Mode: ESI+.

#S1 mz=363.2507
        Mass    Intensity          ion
    327.2277          999
    345.2406          648 C22H33O3+ loss of H2O
    271.2039          330 C19H27O+ loss of C3H8O3
    299.2357          275 C21H31O+ loss of CH2O2 + H2O
    145.0997          273    C11H13+
    253.1868          263
    328.2319          263
    159.1164          260    C12H15+
    173.1300          222
    185.1327          199 C14H17+ loss of C8H18O4
    161.1296          197
    251.1792          170 C19H23+ loss of C3H12O4
    123.1212          146
    309.2210          146 C22H29O+ loss of 3 H2O
    177.0893          140 C11H13O2+ loss of C11H22O2
    281.2265          137 C21H29+ loss of CH6O4
    147.1206          133
    346.2564          131
    363.2520          127  precursor
    183.1133          115
    282.2335          115
    254.1962          107
    325.1691           94
    310.2181           92
    149.1314           90    C11H17+
    346.2248           82
    109.1055           78
    129.0707           76     C10H9+
-> C22H35O4+; most likely C22H34O4 as [M+H]+. No structure assigned. Class: Steroids and steroid derivatives. This scan alone may not settle the call. Observed at 4.6 min.
Candidates, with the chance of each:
- CC1C(=O)OC2CC3C4CCC5CC(O)C(O)CC5(C)C4CCC3(C)C21 as [M+H]+: 0.07
- Dinorhyocholic acid, CC(C(=O)O)C1CCC2C3C(O)C(O)C4CC(O)CCC4(C)C3CCC12C as [M+H-H2O]+: 0.06
- not listed: 0.87

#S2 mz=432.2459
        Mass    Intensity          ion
    432.2458          999  precursor
    335.1905          133 C16H28N2NaO4+ loss of C5H7NO
    371.2508           68
    236.1229           54 C8H18N3O5+ loss of C13H17Na
    279.2201           50
    317.2036           49
    131.0865           48    C10H11+
    195.1127           46
    430.2838           46
    266.1083           42 C10H17N3NaO4+ loss of C11H18O
    372.2638           42
    395.2222           42
    389.2588           40
    429.8972           37
    152.0740           36
    191.1013           36 C7H15N2O4+
    419.3622           34
    215.0483           33
    237.1659           33 C18H21+ loss of C3H14N3NaO5
    375.1772           33
    404.1263           33
    139.1118           32    C9H15O+
    201.1597           32
    221.0873           32 C9H14N2NaO3+
    379.1914           32
    404.2605           32
    417.3282           32
    125.0954           31    C8H13O+
-> Tentative composition C21H35N3NaO5+. This scan alone may not settle the call. Observed at 4.5 min.

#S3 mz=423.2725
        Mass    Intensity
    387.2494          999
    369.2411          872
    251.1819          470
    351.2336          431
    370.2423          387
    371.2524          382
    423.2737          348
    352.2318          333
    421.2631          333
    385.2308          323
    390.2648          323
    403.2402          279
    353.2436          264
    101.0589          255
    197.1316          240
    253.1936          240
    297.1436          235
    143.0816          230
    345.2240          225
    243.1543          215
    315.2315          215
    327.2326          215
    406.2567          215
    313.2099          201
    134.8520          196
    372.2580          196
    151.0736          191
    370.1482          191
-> Tentative composition C24H39O6+. Much of the strong signal is not assigned to this ion. Observed at 4.3 min.

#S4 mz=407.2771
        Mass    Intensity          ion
    353.2448          999 C24H33O2+ loss of 3 H2O
    371.2554          944 C24H35O3+ loss of 2 H2O
    389.2708          846 C24H37O4+ loss of H2O
    407.2765          733  precursor
    335.2383          414 C24H31O+ loss of H8O4
    351.2308          395
    372.2610          393
    387.2487          366
    119.0852          340     C9H11+
    179.1052          319  C11H15O2+
    390.2701          314
    159.1204          303
    213.1651          303 C16H21+ loss of C8H18O5
    405.2570          287
    388.2830          285
    135.1167          282    C10H15+
    145.1013          279    C11H13+
    369.2409          264
    133.1003          253    C10H13+
    271.2006          240
    161.1333          237    C12H17+
    311.2391          235 C22H31O+ loss of C2H8O4
    405.1827          232
    325.2478          221
    131.0830          219
    173.1336          216    C13H17+
    167.1068          206  C10H15O2+
    199.1462          206    C15H19+
-> Tentative composition C24H39O5+. Observed at 4.2 min.

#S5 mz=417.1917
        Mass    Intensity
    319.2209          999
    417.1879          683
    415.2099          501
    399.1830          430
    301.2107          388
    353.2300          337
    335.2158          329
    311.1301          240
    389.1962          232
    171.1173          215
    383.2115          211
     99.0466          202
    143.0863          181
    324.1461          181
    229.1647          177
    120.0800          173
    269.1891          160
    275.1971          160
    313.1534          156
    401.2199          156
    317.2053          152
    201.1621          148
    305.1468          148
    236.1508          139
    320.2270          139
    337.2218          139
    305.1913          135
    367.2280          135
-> Neutral losses: H2O to 399.1830, CO to 389.1962. Observed at 4.2 min.

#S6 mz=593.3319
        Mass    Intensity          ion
    593.3331          999  precursor
    344.1714          991
    343.1634          870
    591.3135          382
    345.1759          203
    213.1190          195 C5H17N4O5+
    468.2466          186 C26H34N3O5+ loss of C7H11NO
    285.1584          164
    590.2990          154
    469.2517          118 C30H33N2O3+ loss of C3H12N2O3
    466.2340           66
    470.2592           61
    164.0735           51
    120.0819           50    C8H10N+
    346.1788           43
    270.1301           38
    225.1438           37
    360.1936           31
    211.1202           30
    337.2580           27
    194.0940           26
    155.1211           26
    165.0688           25
    214.1286           25
    299.1682           25
    279.1337           25
    212.1220           23
    271.1353           23
-> C33H45N4O6+; most likely C33H44N4O6 as [M+H]+. No structure assigned. Class: Tetrapyrroles and derivatives. Observed at 4.2 min.
Candidates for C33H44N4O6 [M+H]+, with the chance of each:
- CCC1=C(C)C(=O)NC1CC1=NC(=Cc2[nH]c(CC3NC(=O)C(CC)C3C)c(C)c2CCC(=O)O)C(CCC(=O)O)=C1C (in silico): 0.12
- CCC=C(C)C(Cc1[nH]c(C=C2N=C(CC3NC(=O)C(C)=C3CC)C(C)=C2CCC(=O)O)c(CCC(=O)O)c1C)NC=O: 0.04
- not listed: 0.84

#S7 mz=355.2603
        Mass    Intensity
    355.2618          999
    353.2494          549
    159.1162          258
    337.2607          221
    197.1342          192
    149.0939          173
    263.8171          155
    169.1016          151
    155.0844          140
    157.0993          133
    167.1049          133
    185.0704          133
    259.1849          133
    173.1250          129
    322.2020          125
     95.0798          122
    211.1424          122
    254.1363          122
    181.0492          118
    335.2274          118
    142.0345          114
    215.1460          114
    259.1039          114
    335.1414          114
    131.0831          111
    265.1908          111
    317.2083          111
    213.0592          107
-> The ion is C24H35O2+. This scan alone may not settle the call. Much of the strong signal is not assigned to this ion. Observed at 4.6 min.

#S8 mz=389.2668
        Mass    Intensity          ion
    389.2691          999  precursor
    371.2575          815 C24H35O3+ loss of H2O
    353.2450          688 C24H33O2+ loss of 2 H2O
    387.2536          451
    369.2418          348
    335.2297          287
    145.1024          283    C11H13+
    351.2373          277
    211.1446          204
    387.1809          194
    157.1010          186    C12H13+
    187.1522          172
    329.2463          166 C22H33O2+ loss of C2H4O2
    199.1524          158
    135.1156          150    C10H15+
    169.1017          144    C13H13+
    183.1144          144
    229.1595          133 C16H21O+ loss of C8H16O3
    271.2064          127 C19H27O+ loss of C5H10O3
    235.1714          125 C15H23O2+ loss of C9H14O2
    171.1133          119
    370.2332          117
    253.1585          113
    161.1308          103    C12H17+
    133.0995          101    C10H13+
    161.0940          101
    200.1536           99
    289.1806           97 C18H25O3+ loss of C6H12O
-> Tentative composition C24H37O4+. Class: Steroids and steroid derivatives. Observed at 4.1 min.
Candidates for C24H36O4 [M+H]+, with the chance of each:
- 3,12-Diketocholanic acid, CC(CCC(=O)O)C1CCC2C3CCC4CC(=O)CCC4(C)C3CC(=O)C12C: 0.22
- not listed: 0.78

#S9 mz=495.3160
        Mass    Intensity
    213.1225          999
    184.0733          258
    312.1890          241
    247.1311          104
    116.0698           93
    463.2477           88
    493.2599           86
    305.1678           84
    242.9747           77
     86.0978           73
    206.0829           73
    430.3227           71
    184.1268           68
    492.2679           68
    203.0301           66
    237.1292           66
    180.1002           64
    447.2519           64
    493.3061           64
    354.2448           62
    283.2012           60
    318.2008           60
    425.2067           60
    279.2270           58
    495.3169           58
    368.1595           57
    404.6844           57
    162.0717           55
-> Low-mass fragments fit 116.0698 C5H10NO2+, 86.0978 C5H12N+. Observed at 4.2 min.

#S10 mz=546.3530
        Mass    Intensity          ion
    546.3527          999  precursor
    156.0754          305 C6H10N3O2+
    492.3229          270 C30H42N3O3+ loss of 3 H2O
    412.2833          154
    427.2156          113
    463.2342          106
    200.1303           94
    319.2486           94  C17H35O5+
    431.3177           93 C27H43O4+ loss of C3H5N3O2
    544.3358           91
    529.3434           89
    510.3323           85 C30H44N3O4+ loss of 2 H2O
    413.2772           83 C25H37N2O3+ loss of C5H11NO3
    104.0731           80
    256.1595           78
    445.2260           78
    147.1166           75    C11H15+
    530.3209           75 C29H44N3O6+ loss of CH4
    337.2620           73
    400.2770           73
    544.2302           73
    448.3054           71 C26H42NO5+ loss of C4H6N2O
    544.3686           71
    129.1060           70
    389.2698           68 C24H37O4+ loss of C6H11N3O2
    435.2267           68
    500.2134           68
    412.2459           66
-> Tentatively His-CA, CC(CCC(=O)NC(Cc1cnc[nH]1)C(=O)O)C1CCC2C3C(O)CC4CC(O)CCC4(C)C3CC(O)C12C or a related isomer (C30H47N3O6, [M+H]+). This scan alone may not settle the call. Observed at 4.5 min.
Candidates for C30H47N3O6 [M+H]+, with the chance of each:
- His-CA, CC(CCC(=O)NC(Cc1cnc[nH]1)C(=O)O)C1CCC2C3C(O)CC4CC(O)CCC4(C)C3CC(O)C12C: 0.08
- CC(CCC(=O)c1ncc(CC(N)C(=O)O)[nH]1)C1CCC2C3C(O)CC4CC(O)CCC4(C)C3CC(O)C12C: 0.04
- not listed: 0.88

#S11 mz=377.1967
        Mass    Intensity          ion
    277.2155          999 C18H29O2+ loss of C3O4
     99.0798          550    C6H11O+
    295.2219          427
    151.1125          410   C10H15O+
    245.1353          310
    179.1420          294 C12H19O+ loss of C9H10O5
    361.2398          246
    161.1328          236    C12H17+
    296.2289          220
    109.1020          197     C8H13+
    297.2213          194
     81.0697          191      C6H9+
    339.1623          168
    189.1167          162
    131.0882          158
    302.1502          155
    339.2367          155
    343.2320          155
    375.2660          155
    183.1162          136 C14H15+ loss of C7H14O6
    241.1962          123 C18H25+ loss of C3H4O6
    278.2200          123
    282.1702          123
    305.1808          120
    271.0421          113
    259.2101          110
    127.0053          107
    345.1909          107
-> Tentative composition C21H29O6+. Observed at 4.2 min.

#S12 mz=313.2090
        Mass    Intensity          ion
    116.0715          999 C5H10NO2+ loss of C11H19NO2
    182.1178          357 C10H16NO2+ loss of C6H13NO2
    198.1449          338
    133.0975          177 C5H13N2O2+ loss of C11H16O2
    262.1400          169
    242.7574          138
    304.1379          138
    208.0430          135
    223.1171          135
    137.1530          131
    139.0773          131
    168.0582          127
    309.6647          127
    234.1215          123
     81.0683          115      C6H9+
    212.1664          115 C12H22NO2+ loss of C4H7NO2
     85.0286          111    C4H5O2+
    135.0797          108 C9H11O+ loss of C7H18N2O3
    157.1195          108
    159.0804          108 C11H11O+ loss of C5H18N2O3
    180.0585          108
    189.0919          108
    215.0545          104
    298.6807          104
    227.0851          100
    178.0961           96
    241.1304           96
    248.9857           96
-> C16H29N2O4+; most likely C16H28N2O4 as [M+H]+. No structure assigned. This scan alone may not settle the call. Observed at 4.3 min.

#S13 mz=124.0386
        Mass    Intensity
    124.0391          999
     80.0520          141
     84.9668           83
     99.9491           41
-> Tentative composition C6H6NO2+. Observed at 4.1 min.

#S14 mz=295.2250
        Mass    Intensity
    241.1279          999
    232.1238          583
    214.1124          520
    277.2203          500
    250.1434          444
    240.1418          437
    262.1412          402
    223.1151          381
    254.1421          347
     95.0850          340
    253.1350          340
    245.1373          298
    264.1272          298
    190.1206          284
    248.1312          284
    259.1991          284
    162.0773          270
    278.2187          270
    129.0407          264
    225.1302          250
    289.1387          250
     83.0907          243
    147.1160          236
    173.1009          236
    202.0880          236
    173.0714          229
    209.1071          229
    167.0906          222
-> Tentative composition C18H31O3+. This scan alone may not settle the call. Much of the strong signal is not assigned to this ion. Observed at 4.2 min.

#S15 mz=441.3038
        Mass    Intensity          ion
    215.1377          999 C10H19N2O3+
    441.3072          297  precursor
    439.1772          109
    199.1771          108
    216.1413          105
    439.2512           71
    233.1072           70  C16H13N2+
    389.2642           68
    353.2390           66
    385.2393           66
    369.2501           63 C18H33N4O4+ loss of C4H8O
    387.2492           61
     86.0969           56    C5H12N+
    180.1078           55
    227.1813           52    C17H23+
    421.2501           50
    425.2733           47 C21H37N4O5+ loss of CH4
    169.1284           38
    148.0746           36
    367.2272           36
    214.9794           35
    268.1139           35
    368.2289           33
    324.2328           32
    289.1772           31
    311.1958           31
    396.1224           31
    249.0996           30
-> C22H41N4O5+; most likely C22H40N4O5 as [M+H]+. No structure assigned. Class: Polypeptides. This scan alone may not settle the call. Observed at 4.1 min.
Candidates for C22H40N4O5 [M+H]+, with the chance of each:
- CCC(C)C(NC(=O)C(N)CC(C)C)C(=O)N1CCCC1C(=O)NC(C(=O)O)C(C)C (in silico): 0.04
- CC(C)CC(N)C(=O)NC(CC(C)C)C(=O)N1CCCC1C(=O)NC(C(=O)O)C(C)C (in silico): 0.04
- CCC(C)C(N)C(=O)NC(C(=O)N1CCCC1C(=O)NC(C(=O)O)C(C)C)C(C)CC (in silico): 0.03
- not listed: 0.89

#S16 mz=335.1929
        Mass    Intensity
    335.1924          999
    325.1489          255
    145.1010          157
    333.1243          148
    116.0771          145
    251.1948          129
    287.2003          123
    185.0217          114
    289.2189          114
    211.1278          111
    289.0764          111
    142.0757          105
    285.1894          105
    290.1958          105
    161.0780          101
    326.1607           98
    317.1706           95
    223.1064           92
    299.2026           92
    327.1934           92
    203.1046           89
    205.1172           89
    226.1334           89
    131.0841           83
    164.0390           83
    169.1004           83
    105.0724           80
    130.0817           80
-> Tentative composition C16H28N2NaO4+. This scan alone may not settle the call. Observed at 4.3 min.

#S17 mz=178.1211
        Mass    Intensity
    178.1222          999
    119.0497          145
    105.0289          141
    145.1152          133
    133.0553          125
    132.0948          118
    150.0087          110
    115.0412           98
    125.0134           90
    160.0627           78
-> Tentative composition C11H16NO+. This scan alone may not settle the call. Observed at 4.2 min.

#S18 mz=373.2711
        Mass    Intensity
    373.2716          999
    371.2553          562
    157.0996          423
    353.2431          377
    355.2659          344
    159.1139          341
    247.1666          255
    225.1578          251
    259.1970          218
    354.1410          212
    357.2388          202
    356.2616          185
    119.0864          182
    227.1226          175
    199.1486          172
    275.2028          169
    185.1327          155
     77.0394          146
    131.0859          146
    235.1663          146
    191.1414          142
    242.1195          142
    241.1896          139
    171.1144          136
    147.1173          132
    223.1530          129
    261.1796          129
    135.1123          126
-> The ion is C24H37O3+. This scan alone may not settle the call. Observed at 4.3 min.

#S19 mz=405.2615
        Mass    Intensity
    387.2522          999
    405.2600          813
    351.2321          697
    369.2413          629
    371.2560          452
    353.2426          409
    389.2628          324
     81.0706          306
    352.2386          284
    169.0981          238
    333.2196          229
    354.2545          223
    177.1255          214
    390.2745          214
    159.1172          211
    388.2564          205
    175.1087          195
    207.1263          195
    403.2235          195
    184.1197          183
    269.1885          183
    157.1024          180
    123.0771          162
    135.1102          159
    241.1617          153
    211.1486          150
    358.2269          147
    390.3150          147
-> Tentative composition C24H37O5+. Observed at 4.1 min.

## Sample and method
Source: Mus musculus
MS platform: maXis
Treatment: high-fat diet
Antibiotics: none
Material: feces
Time: 6 months
Strain: C57Bl/6
Extract: ethanol-water (9:1)
Health: T1d, NASH driven HCC
Method: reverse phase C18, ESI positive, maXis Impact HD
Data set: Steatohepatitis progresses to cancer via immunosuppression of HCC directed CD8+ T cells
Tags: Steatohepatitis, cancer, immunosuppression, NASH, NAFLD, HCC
